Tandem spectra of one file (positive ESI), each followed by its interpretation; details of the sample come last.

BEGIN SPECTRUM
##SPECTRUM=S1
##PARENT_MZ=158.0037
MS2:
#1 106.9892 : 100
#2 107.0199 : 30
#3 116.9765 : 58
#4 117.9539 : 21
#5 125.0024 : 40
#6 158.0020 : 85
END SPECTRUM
Reads as inorganic or metal-containing ion. This scan alone may not settle the call. Elutes at 5.2 min.

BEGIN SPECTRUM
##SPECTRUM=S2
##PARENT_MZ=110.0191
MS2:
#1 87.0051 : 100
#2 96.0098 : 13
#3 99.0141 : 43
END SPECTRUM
Probably not a sample metabolite as such: magnesium adduct ion, MgC2H7O2Na+. This scan alone may not settle the call. Elutes at 6.1 min.

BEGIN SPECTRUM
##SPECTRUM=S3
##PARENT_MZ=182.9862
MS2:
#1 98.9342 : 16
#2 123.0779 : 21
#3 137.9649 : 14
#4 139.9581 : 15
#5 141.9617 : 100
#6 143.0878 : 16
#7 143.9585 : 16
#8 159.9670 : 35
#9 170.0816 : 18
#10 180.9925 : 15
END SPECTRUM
Reads as inorganic or metal-containing ion. This scan alone may not settle the call. Elutes at 6.2 min.

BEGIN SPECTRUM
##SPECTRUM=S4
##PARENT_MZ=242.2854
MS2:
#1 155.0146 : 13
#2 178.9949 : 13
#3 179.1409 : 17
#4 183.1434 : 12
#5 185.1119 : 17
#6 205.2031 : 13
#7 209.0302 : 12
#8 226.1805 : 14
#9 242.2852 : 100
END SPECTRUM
Best ion formula, uncertain: C16H36N+. Elutes at 5.8 min.

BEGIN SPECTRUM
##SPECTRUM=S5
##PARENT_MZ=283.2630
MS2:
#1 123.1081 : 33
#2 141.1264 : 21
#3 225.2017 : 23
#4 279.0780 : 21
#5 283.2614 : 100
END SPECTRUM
Best ion formula, uncertain: C18H35O2+. Elutes at 6.2 min.

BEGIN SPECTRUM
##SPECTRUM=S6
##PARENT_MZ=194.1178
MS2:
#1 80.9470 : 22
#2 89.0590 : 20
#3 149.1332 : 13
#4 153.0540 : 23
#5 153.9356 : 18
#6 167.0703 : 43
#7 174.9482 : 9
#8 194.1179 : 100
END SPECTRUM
Best ion formula, uncertain: C11H16NO2+. Elutes at 5.1 min.

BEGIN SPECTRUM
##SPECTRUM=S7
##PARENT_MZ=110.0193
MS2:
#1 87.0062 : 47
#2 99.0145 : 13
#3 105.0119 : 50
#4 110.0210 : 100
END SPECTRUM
Probably not a sample metabolite as such: magnesium adduct ion, MgC2H7O2Na+. This scan alone may not settle the call. Elutes at 5.5 min.

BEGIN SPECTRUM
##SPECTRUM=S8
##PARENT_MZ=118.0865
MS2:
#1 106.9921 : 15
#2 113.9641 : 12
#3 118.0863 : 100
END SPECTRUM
Best ion formula, uncertain: C5H12NO2+. This scan alone may not settle the call. Elutes at 6.5 min.

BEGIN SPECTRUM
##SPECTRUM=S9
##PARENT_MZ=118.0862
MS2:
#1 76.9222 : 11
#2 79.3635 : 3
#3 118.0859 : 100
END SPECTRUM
Best ion formula, uncertain: C5H12NO2+. This scan alone may not settle the call. Elutes at 4.8 min.

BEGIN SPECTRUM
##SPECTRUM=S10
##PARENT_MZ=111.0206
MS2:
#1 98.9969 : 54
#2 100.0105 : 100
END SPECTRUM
Best ion formula, uncertain: C2H8O3P+. This scan alone may not settle the call. Much of the strong signal is not assigned to this ion. Elutes at 6.8 min.

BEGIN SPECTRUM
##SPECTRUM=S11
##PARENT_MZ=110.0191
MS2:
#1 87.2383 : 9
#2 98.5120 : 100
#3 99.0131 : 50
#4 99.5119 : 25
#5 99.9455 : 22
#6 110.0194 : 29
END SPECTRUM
Probably not a sample metabolite as such: magnesium adduct ion, MgC2H7O2Na+. This scan alone may not settle the call. Elutes at 5.5 min.

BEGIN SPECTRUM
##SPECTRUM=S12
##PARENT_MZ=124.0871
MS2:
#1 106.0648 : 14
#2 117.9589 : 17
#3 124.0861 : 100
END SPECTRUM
Best ion formula, uncertain: C6H10N3+. This scan alone may not settle the call. Elutes at 6.2 min.

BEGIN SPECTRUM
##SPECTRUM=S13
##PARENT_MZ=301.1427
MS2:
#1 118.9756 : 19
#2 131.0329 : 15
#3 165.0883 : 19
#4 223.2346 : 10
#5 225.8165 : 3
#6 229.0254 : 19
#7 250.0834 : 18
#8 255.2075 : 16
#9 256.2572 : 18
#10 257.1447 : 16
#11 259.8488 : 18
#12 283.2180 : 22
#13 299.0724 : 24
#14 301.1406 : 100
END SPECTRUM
Ion formula C16H22NaO4+; adduct and structure open. This ion alone may not settle the call. Much of the strong signal is not assigned to this ion. Elutes at 6.2 min.

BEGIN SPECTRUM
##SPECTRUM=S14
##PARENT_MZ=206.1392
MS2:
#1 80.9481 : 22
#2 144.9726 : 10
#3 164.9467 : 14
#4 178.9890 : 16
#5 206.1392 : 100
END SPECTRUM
Best ion formula, uncertain: C9H20NO4+. This scan alone may not settle the call. Elutes at 6.0 min.

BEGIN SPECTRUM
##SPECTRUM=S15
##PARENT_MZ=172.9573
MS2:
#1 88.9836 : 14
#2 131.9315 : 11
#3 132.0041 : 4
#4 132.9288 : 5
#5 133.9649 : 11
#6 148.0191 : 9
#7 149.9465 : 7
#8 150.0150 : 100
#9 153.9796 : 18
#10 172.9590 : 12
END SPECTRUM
Reads as inorganic or metal-containing ion. This scan alone may not settle the call. Elutes at 5.6 min.

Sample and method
Mass spectrometer: maXis
Study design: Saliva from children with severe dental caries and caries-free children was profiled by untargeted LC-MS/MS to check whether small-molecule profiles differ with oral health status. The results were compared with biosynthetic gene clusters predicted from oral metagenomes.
Run type: blank
Method: C18 reverse phase, ESI positive, maXis
Title: Children Saliva
Tags: Saliva Childhood Caries Health
